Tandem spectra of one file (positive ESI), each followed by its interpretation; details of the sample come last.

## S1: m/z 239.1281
m/z 85.0291, Int. 29 <C4H5O2+> / m/z 88.0223, Int. 100 / m/z 97.0654, Int. 14 <C6H9O+> / m/z 109.0653, Int. 69 <C7H9O+> / m/z 109.1018, Int. 27 <C8H13+> / m/z 113.0602, Int. 40 <C6H9O2+> / m/z 121.1017, Int. 39 <C9H13+> / m/z 123.0809, Int. 72 <C8H11O+> / m/z 137.0963, Int. 12 <C9H13O+> / m/z 151.1120, Int. 18 <C10H15O+ (C3H4O3 lost)> / m/z 157.0764, Int. 24 / m/z 161.0965, Int. 46 <C11H13O+ (C2H6O3 lost)> / m/z 163.0758, Int. 12 <C10H11O2+ (C3H8O2 lost)> / m/z 163.1123, Int. 12 <C11H15O+ (C2H4O3 lost)> / m/z 165.1278, Int. 18 <C11H17O+ (C2H2O3 lost)> / m/z 175.1120, Int. 21 <C12H15O+ (CH2O2 + H2O lost)> / m/z 179.1068, Int. 25 <C11H15O2+ (C2H4O2 lost)> / m/z 181.0864, Int. 13 <C10H13O3+ (C3H6O lost)> / m/z 193.1228, Int. 83 <C12H17O2+ (CH2O2 lost)> / m/z 198.0807, Int. 17 / m/z 221.0735, Int. 20 / m/z 221.1179, Int. 14 <C13H17O3+ (H2O lost)>
Result: C13H19O4+; most likely C13H18O4 as [M+H]+. No structure assigned. It comes off at 698 s.

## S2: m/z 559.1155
m/z 74.0608, Int. 3 / m/z 102.0556, Int. 3 / m/z 186.0919, Int. 7 <C12H12NO+> / m/z 250.0773, Int. 4 / m/z 308.1311, Int. 19 / m/z 309.1360, Int. 6 / m/z 311.1174, Int. 6 / m/z 340.1212, Int. 78 / m/z 341.1238, Int. 19 / m/z 353.1174, Int. 2 / m/z 373.1012, Int. 100 / m/z 374.1027, Int. 21 / m/z 389.1095, Int. 3 / m/z 405.0912, Int. 5 / m/z 406.0931, Int. 3 / m/z 407.0916, Int. 5 / m/z 432.1507, Int. 12 / m/z 448.1457, Int. 18 / m/z 449.1499, Int. 3 / m/z 494.1513, Int. 3 / m/z 495.1547, Int. 78 <C27H22F3N2O4+ (O2S lost)> / m/z 496.1555, Int. 16
Result: Ion formula probably C27H22F3N2O6S+. It comes off at 698 s.

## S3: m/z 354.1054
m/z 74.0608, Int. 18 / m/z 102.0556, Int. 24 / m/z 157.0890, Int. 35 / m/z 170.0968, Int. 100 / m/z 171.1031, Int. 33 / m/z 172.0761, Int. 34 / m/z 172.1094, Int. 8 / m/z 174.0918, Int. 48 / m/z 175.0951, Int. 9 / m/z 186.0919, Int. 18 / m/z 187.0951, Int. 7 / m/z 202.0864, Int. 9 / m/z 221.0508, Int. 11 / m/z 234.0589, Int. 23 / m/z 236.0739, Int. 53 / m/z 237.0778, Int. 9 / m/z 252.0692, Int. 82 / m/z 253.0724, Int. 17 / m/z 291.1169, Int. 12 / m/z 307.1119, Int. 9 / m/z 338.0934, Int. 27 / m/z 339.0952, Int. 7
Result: Low-mass fragments fit 102.0556 C4H8NO2+, 74.0608 C3H8NO+. It comes off at 698 s.

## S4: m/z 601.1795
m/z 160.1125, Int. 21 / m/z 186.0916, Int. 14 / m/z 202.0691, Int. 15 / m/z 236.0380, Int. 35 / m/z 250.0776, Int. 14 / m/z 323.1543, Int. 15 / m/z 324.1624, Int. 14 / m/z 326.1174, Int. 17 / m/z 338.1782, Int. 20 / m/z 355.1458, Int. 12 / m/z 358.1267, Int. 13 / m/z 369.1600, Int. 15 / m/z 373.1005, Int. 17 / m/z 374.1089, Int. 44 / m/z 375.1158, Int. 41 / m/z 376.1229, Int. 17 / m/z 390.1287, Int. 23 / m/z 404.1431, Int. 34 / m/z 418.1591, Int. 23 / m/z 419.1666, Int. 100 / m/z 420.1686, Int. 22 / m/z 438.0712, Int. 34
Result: Low-mass fragments fit 160.1125 C11H14N+. It comes off at 698 s.

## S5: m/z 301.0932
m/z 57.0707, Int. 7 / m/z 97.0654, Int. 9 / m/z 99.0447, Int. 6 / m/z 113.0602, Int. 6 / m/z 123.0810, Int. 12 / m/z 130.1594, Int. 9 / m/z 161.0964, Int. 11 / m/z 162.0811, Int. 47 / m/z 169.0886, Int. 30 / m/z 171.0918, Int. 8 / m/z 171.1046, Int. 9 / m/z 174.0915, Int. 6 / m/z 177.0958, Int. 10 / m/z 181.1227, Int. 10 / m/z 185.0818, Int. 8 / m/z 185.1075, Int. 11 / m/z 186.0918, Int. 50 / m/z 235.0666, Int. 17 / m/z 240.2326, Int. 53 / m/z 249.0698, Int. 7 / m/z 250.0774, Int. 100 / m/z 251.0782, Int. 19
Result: Low-mass fragments fit 123.0810 C8H11O+, 113.0602 C6H9O2+, 99.0447 C5H7O2+, 97.0654 C6H9O+, 57.0707 C4H9+. It comes off at 699 s.

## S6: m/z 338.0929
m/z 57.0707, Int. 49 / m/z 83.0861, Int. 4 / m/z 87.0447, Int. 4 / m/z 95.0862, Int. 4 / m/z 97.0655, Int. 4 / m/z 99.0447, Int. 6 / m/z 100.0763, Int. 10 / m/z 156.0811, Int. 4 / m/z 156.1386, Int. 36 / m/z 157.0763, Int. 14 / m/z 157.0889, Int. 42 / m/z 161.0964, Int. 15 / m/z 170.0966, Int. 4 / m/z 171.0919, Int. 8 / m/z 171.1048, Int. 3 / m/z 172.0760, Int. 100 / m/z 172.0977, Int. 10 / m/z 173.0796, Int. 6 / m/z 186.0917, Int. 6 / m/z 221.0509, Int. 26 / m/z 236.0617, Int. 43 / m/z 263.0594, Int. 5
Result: Low-mass fragments fit 172.0977 C8H14NO3+, 157.0763 C10H9N2+, 100.0763 C5H10NO+, 99.0447 C5H7O2+, 57.0707 C4H9+. It comes off at 699 s.

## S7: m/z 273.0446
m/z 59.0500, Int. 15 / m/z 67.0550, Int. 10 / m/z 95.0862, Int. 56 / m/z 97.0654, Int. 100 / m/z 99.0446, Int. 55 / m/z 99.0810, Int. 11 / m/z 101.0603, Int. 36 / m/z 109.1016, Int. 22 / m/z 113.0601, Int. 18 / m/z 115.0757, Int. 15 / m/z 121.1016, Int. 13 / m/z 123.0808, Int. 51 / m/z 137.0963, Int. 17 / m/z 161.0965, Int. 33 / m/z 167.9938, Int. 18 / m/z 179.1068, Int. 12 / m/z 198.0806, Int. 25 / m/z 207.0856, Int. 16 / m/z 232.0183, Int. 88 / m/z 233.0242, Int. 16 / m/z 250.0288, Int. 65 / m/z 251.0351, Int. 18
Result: Low-mass fragments fit 123.0808 C8H11O+, 121.1016 C9H13+, 115.0757 C6H11O2+, 113.0601 C6H9O2+, 101.0603 C5H9O2+, 99.0810 C6H11O+, 99.0446 C5H7O2+, 97.0654 C6H9O+, 95.0862 C7H11+, 67.0550 C5H7+, 59.0500 C3H7O+. It comes off at 699 s.

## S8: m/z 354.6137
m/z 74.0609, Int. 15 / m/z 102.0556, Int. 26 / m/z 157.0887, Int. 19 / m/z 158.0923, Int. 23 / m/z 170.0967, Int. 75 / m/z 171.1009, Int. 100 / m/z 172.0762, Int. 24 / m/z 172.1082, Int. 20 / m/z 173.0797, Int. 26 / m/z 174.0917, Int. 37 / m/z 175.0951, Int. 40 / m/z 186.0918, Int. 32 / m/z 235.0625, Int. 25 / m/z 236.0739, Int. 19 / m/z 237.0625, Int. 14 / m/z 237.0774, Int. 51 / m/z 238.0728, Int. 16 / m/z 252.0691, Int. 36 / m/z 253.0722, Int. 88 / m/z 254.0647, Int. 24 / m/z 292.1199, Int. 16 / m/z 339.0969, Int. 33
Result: Low-mass fragments fit 102.0556 C4H8NO2+, 74.0609 C3H8NO+. It comes off at 699 s.

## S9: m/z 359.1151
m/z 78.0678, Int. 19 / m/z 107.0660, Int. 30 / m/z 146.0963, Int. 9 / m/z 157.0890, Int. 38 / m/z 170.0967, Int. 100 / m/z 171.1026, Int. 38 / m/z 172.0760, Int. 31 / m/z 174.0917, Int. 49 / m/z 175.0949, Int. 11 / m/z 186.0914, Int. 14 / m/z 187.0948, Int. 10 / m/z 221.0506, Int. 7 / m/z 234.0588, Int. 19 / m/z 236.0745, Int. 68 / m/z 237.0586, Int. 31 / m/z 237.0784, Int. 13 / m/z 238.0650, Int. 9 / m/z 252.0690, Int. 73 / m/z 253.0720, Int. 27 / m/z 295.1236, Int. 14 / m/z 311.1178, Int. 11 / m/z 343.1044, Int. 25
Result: No annotation. It comes off at 699 s.

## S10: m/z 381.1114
m/z 97.0654, Int. 20 <C6H9O+> / m/z 99.0447, Int. 12 <C5H7O2+> / m/z 101.0603, Int. 12 <C5H9O2+> / m/z 102.0556, Int. 11 <C4H8NO2+> / m/z 113.0603, Int. 9 <C6H9O2+> / m/z 123.0809, Int. 16 <C8H11O+> / m/z 130.0503, Int. 10 <C5H8NO3+> / m/z 146.0967, Int. 15 <C10H12N+> / m/z 161.0964, Int. 45 <C11H13O+> / m/z 170.0967, Int. 42 / m/z 171.1042, Int. 15 / m/z 172.0761, Int. 23 <C11H10NO+> / m/z 174.0918, Int. 100 / m/z 175.0955, Int. 10 / m/z 186.0918, Int. 63 <C12H12NO+> / m/z 187.0955, Int. 11 / m/z 202.0869, Int. 25 <C12H12NO2+> / m/z 215.1280, Int. 10 / m/z 218.0638, Int. 9 <C12H12NOS+> / m/z 234.0587, Int. 32 <C12H12NO2S+> / m/z 252.0687, Int. 41 / m/z 323.1387, Int. 22 <C16H21NO6+•>
Result: [M+H]+ of C17H20N2O6S; best candidate, uncertain: CN(C)c1cccc2c(S(=O)(=O)NC(CCC(=O)O)C(=O)O)cccc12. It comes off at 699 s.
Possible structures for C17H20N2O6S [M+H]+ (probability): CN(C)c1cccc2c(S(=O)(=O)NC(CCC(=O)O)C(=O)O)cccc12 51% | none of these 49%

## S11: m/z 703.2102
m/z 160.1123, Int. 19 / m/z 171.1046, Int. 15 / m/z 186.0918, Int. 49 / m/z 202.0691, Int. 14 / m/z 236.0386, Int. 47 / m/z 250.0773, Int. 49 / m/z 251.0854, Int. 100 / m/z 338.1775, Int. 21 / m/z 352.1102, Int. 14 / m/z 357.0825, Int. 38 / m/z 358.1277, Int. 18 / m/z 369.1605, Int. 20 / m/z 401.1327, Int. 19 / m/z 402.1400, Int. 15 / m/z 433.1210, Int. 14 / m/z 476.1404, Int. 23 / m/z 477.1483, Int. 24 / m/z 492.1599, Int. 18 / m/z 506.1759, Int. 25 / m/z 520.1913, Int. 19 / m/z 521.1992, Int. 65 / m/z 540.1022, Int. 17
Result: Low-mass fragments fit 160.1123 C11H14N+. It comes off at 699 s.

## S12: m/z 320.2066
m/z 59.0499, Int. 3 / m/z 95.0862, Int. 4 <C7H11+> / m/z 97.0654, Int. 11 <C6H9O+> / m/z 99.0447, Int. 6 <C5H7O2+> / m/z 99.0811, Int. 11 <C6H11O+> / m/z 101.0603, Int. 8 <C5H9O2+> / m/z 107.0862, Int. 3 / m/z 109.0650, Int. 4 / m/z 111.0808, Int. 3 / m/z 113.0602, Int. 19 <C6H9O2+> / m/z 115.0759, Int. 4 <C6H11O2+> / m/z 119.0857, Int. 3 / m/z 123.0807, Int. 8 <C8H11O+> / m/z 125.0600, Int. 2 / m/z 125.0963, Int. 2 / m/z 127.0758, Int. 11 <C7H11O2+> / m/z 161.0964, Int. 100 <C11H13O+> / m/z 169.0864, Int. 3 / m/z 171.1041, Int. 3 / m/z 261.0210, Int. 3 / m/z 274.0288, Int. 3 / m/z 279.0308, Int. 3
Result: C15H30NO6+; most likely C15H26O6 as [M+NH4]+. No structure assigned. A better scan would help confirm this. It comes off at 700 s.

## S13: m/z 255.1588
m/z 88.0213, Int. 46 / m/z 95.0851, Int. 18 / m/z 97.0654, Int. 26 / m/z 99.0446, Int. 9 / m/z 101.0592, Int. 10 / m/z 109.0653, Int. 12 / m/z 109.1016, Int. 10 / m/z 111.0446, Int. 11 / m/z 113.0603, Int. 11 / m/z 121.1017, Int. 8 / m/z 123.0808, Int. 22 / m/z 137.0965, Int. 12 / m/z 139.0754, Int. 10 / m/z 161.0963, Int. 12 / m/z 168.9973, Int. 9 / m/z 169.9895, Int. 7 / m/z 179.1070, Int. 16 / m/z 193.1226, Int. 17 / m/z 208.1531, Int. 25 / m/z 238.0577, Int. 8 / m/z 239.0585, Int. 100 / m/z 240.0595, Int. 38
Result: C14H23O4+; most likely C14H22O4 as [M+H]+. No structure assigned. It comes off at 700 s.

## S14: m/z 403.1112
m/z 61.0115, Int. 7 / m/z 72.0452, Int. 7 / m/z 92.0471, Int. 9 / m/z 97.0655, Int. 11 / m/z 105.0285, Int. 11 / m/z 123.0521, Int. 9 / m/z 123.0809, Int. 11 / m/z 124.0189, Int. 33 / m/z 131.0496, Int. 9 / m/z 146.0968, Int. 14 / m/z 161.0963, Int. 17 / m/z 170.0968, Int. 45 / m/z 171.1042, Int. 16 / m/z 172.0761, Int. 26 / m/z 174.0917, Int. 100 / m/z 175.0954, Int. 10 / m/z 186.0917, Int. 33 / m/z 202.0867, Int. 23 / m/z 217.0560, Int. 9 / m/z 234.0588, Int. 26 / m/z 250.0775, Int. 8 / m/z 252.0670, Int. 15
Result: Low-mass fragments fit 146.0968 C10H12N+, 123.0809 C8H11O+, 97.0655 C6H9O+, 72.0452 C3H6NO+. Tentative formulas, best first: C15H23N4O5S2+ (score 0.10, explains 92%). It comes off at 700 s.

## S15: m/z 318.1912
m/z 57.0708, Int. 78 <C4H9+> / m/z 95.0862, Int. 23 <C7H11+> / m/z 97.0655, Int. 52 <C6H9O+> / m/z 99.0447, Int. 18 <C5H7O2+> / m/z 100.0764, Int. 15 <C5H10NO+> / m/z 101.0605, Int. 19 <C5H9O2+> / m/z 109.0653, Int. 23 <C7H9O+> / m/z 111.0446, Int. 19 <C6H7O2+> / m/z 111.0810, Int. 27 <C7H11O+> / m/z 113.0601, Int. 29 <C6H9O2+> / m/z 115.0759, Int. 21 <C6H11O2+> / m/z 123.0809, Int. 28 <C8H11O+> / m/z 137.0968, Int. 24 <C9H13O+> / m/z 156.1386, Int. 100 <C9H18NO+> / m/z 161.0964, Int. 87 <C11H13O+> / m/z 169.0865, Int. 17 <C9H13O3+> / m/z 211.0969, Int. 22 / m/z 232.0185, Int. 54 / m/z 235.0056, Int. 35 / m/z 250.0293, Int. 58 / m/z 260.0138, Int. 15 / m/z 281.0113, Int. 41
Result: Ion formula probably C15H28NO6+. It comes off at 700 s.

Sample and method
Source given for the study: environmental samples
Material: fracking fluid
Method: amino acid targeted analysis
Study: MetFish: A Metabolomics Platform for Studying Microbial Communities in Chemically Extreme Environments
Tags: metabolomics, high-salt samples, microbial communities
